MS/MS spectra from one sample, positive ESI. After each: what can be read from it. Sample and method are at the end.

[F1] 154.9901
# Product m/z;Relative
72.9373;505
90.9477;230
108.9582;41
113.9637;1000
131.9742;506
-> Likely inorganic or metal-containing ion. Confidence 0.80. Retention 2.1 min.

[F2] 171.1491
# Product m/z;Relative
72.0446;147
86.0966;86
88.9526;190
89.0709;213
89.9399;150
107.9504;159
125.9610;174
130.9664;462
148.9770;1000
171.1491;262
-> Best ion formula, uncertain: C9H19N2O+. Some main peaks are unassigned, so the spectrum may be mixed. Retention 2.0 min.

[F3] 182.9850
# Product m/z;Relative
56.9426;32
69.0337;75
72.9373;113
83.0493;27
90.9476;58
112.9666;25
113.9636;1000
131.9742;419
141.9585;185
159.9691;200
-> Likely inorganic or metal-containing ion. Confidence 0.80. Retention 3.0 min.

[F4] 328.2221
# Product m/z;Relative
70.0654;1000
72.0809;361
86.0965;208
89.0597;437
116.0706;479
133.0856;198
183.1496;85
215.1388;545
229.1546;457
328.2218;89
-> [M+H]+ of C16H29N3O4; a weak lead is Ile-Pro-Val, CCC(C)C(N)C(=O)N1CCCC1C(=O)NC(C(=O)O)C(C)C or something close to it. Confidence 0.52. Retention 2.2 min.
Structure candidates for C16H29N3O4 [M+H]+, most likely first: Diprotin B, CC(C)CC(NC(=O)C1CCCN1C(=O)C(N)C(C)C)C(=O)O: 0.18; CCC(C)C(NC(=O)C1CCCN1C(=O)C(N)C(C)C)C(=O)O: 0.12; Ile-Pro-Val, CCC(C)C(N)C(=O)N1CCCC1C(=O)NC(C(=O)O)C(C)C: 0.11; Leu-Pro-Val, CC(C)CC(N)C(=O)N1CCCC1C(=O)NC(C(=O)O)C(C)C: 0.04; not listed: 0.55
Annotated peaks: m/z 70.0654 C4H8N+; m/z 72.0809 C4H10N+; m/z 86.0965 C5H12N+; m/z 116.0706 C5H10NO2+; m/z 183.1496 C10H19N2O+; m/z 215.1388 C10H19N2O3+; m/z 229.1546 C11H21N2O3+; m/z 328.2218 C16H30N3O4+ (precursor)

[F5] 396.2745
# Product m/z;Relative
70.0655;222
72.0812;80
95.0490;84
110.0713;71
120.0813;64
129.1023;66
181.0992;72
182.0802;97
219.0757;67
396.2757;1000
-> Fragments with one fitting formula: 129.1023 C6H13N2O+, 120.0813 C8H10N+, 110.0713 C5H8N3+, 95.0490 C6H7O+, 72.0812 C4H10N+, 70.0655 C4H8N+. Often a marker: 120.0813 (phenylalanine immonium), 110.0713 (histidine immonium), 70.0655 (proline immonium); isomers are possible. Retention 2.9 min.

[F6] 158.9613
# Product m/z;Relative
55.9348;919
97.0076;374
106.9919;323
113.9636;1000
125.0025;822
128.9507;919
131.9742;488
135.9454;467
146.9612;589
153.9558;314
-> Likely inorganic or metal-containing ion. Confidence 0.80. Retention 2.2 min.

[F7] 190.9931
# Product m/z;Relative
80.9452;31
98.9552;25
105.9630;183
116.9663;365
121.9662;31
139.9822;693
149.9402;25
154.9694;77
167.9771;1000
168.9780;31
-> Likely inorganic or metal-containing ion. Confidence 0.80. Retention 2.4 min.

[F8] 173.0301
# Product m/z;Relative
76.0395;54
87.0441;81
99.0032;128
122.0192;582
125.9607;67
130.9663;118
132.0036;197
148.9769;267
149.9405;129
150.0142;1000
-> Likely inorganic or metal-containing ion. A better scan would help confirm this. Confidence 0.78. Retention 2.5 min.

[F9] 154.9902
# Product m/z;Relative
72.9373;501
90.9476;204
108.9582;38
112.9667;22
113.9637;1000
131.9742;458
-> Likely inorganic or metal-containing ion. Confidence 0.80. Retention 2.3 min.

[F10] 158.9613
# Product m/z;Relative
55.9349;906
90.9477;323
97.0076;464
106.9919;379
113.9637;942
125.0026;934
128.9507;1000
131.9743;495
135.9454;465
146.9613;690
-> Likely inorganic or metal-containing ion. Confidence 0.80. Retention 2.4 min.

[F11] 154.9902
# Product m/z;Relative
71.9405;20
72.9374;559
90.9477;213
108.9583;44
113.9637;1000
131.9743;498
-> Likely inorganic or metal-containing ion. Confidence 0.80. Retention 2.7 min.

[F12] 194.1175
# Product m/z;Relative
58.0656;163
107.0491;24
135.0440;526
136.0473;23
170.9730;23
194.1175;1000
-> Tentatively (4-carboxyphenyl)methyl-trimethylazanium, C[N+](C)(C)Cc1ccc(C(=O)O)cc1 (C11H16NO2, [M]+). Confidence 0.58. Retention 2.4 min.
Structure candidates for C11H16NO2 [M]+, most likely first: (4-carboxyphenyl)methyl-trimethylazanium, C[N+](C)(C)Cc1ccc(C(=O)O)cc1: 0.58; (3-carboxyphenyl)methyl-trimethylazanium, C[N+](C)(C)Cc1cccc(C(=O)O)c1: 0.06; not listed: 0.36
Annotated peaks: m/z 58.0656 C3H8N+; m/z 107.0491 C7H7O+; m/z 135.0440 C8H7O2+; m/z 194.1175 C11H16NO2+ (precursor)

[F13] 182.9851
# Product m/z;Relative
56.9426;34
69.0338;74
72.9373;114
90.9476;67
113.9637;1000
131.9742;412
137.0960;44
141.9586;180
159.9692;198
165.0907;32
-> Likely inorganic or metal-containing ion. Confidence 0.80. Retention 2.5 min.

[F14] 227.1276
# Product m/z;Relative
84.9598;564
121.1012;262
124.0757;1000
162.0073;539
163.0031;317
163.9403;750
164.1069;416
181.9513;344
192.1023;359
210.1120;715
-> Ion formula C12H19O4+; adduct and structure open. A better scan would help confirm this. Some main peaks are unassigned, so the spectrum may be mixed. Retention 2.9 min.

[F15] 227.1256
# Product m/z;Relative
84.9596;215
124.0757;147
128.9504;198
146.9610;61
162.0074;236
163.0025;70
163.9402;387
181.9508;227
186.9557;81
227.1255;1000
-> Unknown. Retention 2.4 min.

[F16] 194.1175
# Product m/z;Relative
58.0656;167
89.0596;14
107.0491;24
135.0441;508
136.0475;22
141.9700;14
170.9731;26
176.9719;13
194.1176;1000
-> Tentatively (4-carboxyphenyl)methyl-trimethylazanium, C[N+](C)(C)Cc1ccc(C(=O)O)cc1 (C11H16NO2, [M]+). Confidence 0.57. Retention 1.8 min.
Structure candidates for C11H16NO2 [M]+, most likely first: (4-carboxyphenyl)methyl-trimethylazanium, C[N+](C)(C)Cc1ccc(C(=O)O)cc1: 0.57; (3-carboxyphenyl)methyl-trimethylazanium, C[N+](C)(C)Cc1cccc(C(=O)O)c1: 0.06; not listed: 0.37
Annotated peaks: m/z 58.0656 C3H8N+; m/z 107.0491 C7H7O+; m/z 135.0441 C8H7O2+; m/z 194.1176 C11H16NO2+ (precursor)

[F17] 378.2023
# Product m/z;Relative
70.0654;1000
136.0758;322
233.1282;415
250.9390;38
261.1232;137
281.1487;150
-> [M+H]+ of C19H27N3O5; a weak lead is Pro-Tyr-Val, CC(C)C(NC(=O)C(Cc1ccc(O)cc1)NC(=O)C1CCCN1)C(=O)O or something close to it. Confidence 0.61. Retention 2.0 min.
Structure candidates for C19H27N3O5 [M+H]+, most likely first: Pro-Tyr-Val, CC(C)C(NC(=O)C(Cc1ccc(O)cc1)NC(=O)C1CCCN1)C(=O)O: 0.61; not listed: 0.39
Annotated peaks: m/z 70.0654 C4H8N+; m/z 136.0758 C8H10NO+; m/z 233.1282 C13H17N2O2+; m/z 261.1232 C14H17N2O3+; m/z 281.1487 C14H21N2O4+

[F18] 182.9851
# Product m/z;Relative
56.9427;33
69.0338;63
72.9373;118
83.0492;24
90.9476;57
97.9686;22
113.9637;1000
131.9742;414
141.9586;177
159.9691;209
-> Likely inorganic or metal-containing ion. Confidence 0.80. Retention 2.2 min.

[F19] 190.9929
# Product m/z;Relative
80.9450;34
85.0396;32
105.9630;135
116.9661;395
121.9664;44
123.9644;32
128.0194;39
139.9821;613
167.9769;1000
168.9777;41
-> Likely inorganic or metal-containing ion. Confidence 0.80. Retention 2.0 min.

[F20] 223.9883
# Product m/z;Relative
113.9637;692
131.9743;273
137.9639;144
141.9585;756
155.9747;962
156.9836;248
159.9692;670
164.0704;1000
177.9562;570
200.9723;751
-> Likely inorganic or metal-containing ion. Confidence 0.80. Retention 2.3 min.

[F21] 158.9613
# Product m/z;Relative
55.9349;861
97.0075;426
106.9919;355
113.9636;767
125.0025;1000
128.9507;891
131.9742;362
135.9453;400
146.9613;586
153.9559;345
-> Likely inorganic or metal-containing ion. Confidence 0.80. Retention 2.8 min.

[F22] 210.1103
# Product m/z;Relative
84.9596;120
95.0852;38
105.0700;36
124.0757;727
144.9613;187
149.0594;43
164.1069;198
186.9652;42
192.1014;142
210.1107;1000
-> Fragments with one fitting formula: 95.0852 C7H11+. Retention 2.6 min.

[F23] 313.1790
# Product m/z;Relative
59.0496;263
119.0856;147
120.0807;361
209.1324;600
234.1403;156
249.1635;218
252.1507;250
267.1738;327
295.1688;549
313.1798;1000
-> Neutral losses: H2O to 295.1688, CH2O2 to 267.1738, CH2O2 + H2O to 249.1635. Fragments with one fitting formula: 120.0807 C8H10N+, 119.0856 C9H11+, 59.0496 C3H7O+. Often a marker: 120.0807 (phenylalanine immonium); isomers are possible. Retention 2.9 min.

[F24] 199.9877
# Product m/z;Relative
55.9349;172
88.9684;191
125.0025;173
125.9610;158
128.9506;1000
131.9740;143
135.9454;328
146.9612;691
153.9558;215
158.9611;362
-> Likely inorganic or metal-containing ion. Confidence 0.80. Retention 2.3 min.

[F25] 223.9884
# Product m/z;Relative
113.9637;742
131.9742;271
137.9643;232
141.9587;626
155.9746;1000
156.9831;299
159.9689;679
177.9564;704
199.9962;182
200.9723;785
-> Likely inorganic or metal-containing ion. Confidence 0.80. Retention 2.1 min.

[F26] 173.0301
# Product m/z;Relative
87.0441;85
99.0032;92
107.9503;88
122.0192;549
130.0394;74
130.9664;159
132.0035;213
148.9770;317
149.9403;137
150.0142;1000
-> Likely inorganic or metal-containing ion. A better scan would help confirm this. Confidence 0.78. Retention 2.3 min.

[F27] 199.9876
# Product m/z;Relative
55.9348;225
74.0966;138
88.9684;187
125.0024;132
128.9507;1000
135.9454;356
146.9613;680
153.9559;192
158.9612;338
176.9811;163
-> Likely inorganic or metal-containing ion. Confidence 0.80. Retention 2.1 min.

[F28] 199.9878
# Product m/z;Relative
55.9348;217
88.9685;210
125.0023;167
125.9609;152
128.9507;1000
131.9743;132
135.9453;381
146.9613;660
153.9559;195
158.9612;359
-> Likely inorganic or metal-containing ion. Confidence 0.80. Retention 2.5 min.

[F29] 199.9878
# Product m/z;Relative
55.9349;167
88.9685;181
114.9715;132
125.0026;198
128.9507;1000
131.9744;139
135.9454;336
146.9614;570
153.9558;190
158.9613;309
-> Likely inorganic or metal-containing ion. Confidence 0.80. Retention 2.8 min.

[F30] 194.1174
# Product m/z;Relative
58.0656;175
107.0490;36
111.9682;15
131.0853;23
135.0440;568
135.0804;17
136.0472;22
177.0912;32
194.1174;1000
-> Tentatively (4-carboxyphenyl)methyl-trimethylazanium, C[N+](C)(C)Cc1ccc(C(=O)O)cc1 (C11H16NO2, [M]+). Confidence 0.56. Retention 2.6 min.
Structure candidates for C11H16NO2 [M]+, most likely first: (4-carboxyphenyl)methyl-trimethylazanium, C[N+](C)(C)Cc1ccc(C(=O)O)cc1: 0.56; (3-carboxyphenyl)methyl-trimethylazanium, C[N+](C)(C)Cc1cccc(C(=O)O)c1: 0.06; not listed: 0.38
Annotated peaks: m/z 58.0656 C3H8N+; m/z 107.0490 C7H7O+; m/z 131.0853 C10H11+; m/z 135.0440 C8H7O2+; m/z 177.0912 C11H13O2+; m/z 194.1174 C11H16NO2+ (precursor)

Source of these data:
Organism: Mus musculus
Instrument: Q Exactive
Preparation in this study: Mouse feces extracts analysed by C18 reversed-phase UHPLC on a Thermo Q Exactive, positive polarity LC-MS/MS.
Genotype: wild type
Medium: high-fat diet
Material: feces
Project: SEED - Fpr1
MassIVE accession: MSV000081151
